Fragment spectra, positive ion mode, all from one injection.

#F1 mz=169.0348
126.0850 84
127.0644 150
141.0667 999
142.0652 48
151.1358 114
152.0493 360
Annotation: Ion formula probably C5H5N4O3+. This scan alone may not settle the call. Some main peaks are unassigned, so the spectrum may be mixed. Retention 212 s.

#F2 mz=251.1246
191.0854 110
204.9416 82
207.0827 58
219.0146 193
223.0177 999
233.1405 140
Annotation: Ion formula probably C12H20NaO4+. Another ion of the same compound would help confirm this. Some main peaks are unassigned, so the spectrum may be mixed. Retention 551 s.

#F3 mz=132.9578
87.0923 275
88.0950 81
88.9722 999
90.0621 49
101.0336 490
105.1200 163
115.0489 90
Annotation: Likely inorganic or metal-containing ion. This scan alone may not settle the call. Retention 502 s.

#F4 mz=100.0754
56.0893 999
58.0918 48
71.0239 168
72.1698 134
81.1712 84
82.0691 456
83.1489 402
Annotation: Ion formula probably C5H10NO+. Some main peaks are unassigned, so the spectrum may be mixed. Retention 521 s.

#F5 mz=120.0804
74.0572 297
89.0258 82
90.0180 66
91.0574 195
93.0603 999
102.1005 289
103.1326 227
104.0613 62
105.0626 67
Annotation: Ion formula probably C8H10N+. This scan alone may not settle the call. Some main peaks are unassigned, so the spectrum may be mixed. Retention 503 s.

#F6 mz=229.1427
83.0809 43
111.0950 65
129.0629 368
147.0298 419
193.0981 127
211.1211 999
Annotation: Ion formula probably C12H21O4+. This scan alone may not settle the call. Some main peaks are unassigned, so the spectrum may be mixed. Retention 431 s.

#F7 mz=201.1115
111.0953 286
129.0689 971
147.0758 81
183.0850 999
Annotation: Ion formula probably C10H17O4+. This scan alone may not settle the call. Some main peaks are unassigned, so the spectrum may be mixed. Retention 431 s.

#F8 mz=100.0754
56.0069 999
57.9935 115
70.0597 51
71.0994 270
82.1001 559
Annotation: Ion formula probably C5H10NO+. Some main peaks are unassigned, so the spectrum may be mixed. Retention 508 s.

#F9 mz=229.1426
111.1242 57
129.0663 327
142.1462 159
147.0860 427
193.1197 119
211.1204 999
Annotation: Ion formula probably C12H21O4+. This scan alone may not settle the call. Some main peaks are unassigned, so the spectrum may be mixed. Retention 285 s.

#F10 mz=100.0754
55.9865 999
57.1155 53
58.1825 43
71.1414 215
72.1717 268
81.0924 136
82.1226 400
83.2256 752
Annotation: Ion formula probably C5H10NO+. This scan alone may not settle the call. Some main peaks are unassigned, so the spectrum may be mixed. Retention 524 s.

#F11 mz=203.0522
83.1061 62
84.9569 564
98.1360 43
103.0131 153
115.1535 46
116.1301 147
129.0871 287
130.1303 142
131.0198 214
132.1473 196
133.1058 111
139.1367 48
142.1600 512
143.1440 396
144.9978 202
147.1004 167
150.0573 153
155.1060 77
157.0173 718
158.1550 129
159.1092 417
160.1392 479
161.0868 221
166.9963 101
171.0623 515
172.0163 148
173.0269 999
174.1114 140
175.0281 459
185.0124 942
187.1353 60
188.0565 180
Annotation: Ion formula probably C7H8N4NaO2+. Another ion of the same compound would help confirm this. Some main peaks are unassigned, so the spectrum may be mixed. Retention 550 s.

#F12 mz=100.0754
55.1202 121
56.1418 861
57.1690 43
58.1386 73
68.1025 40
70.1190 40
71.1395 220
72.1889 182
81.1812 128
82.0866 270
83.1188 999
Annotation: Ion formula probably C5H10NO+. This scan alone may not settle the call. Some main peaks are unassigned, so the spectrum may be mixed. Retention 525 s.

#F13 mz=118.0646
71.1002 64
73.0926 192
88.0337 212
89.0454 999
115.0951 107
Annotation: Ion formula probably C8H8N+. This scan alone may not settle the call. Some main peaks are unassigned, so the spectrum may be mixed. Retention 529 s.

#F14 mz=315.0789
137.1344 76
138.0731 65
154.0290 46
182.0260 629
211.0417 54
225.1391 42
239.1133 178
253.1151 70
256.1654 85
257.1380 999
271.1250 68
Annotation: Ion formula probably C10H16N2NaO8+. This scan alone may not settle the call. Some main peaks are unassigned, so the spectrum may be mixed. Retention 285 s.

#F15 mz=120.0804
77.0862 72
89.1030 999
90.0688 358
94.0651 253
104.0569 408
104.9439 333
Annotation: Ion formula C8H10N+; adduct and structure open. This scan alone may not settle the call. Some main peaks are unassigned, so the spectrum may be mixed. Retention 470 s.

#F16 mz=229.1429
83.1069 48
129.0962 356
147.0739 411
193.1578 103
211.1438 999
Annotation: Ion formula probably C12H21O4+. This scan alone may not settle the call. Some main peaks are unassigned, so the spectrum may be mixed. Retention 497 s.

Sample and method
Organism or sample type: Homo sapiens
Mass spectrometer: LTQ Orbitrap Velos (Thermo Scientific)
Material: maternal plasma
Data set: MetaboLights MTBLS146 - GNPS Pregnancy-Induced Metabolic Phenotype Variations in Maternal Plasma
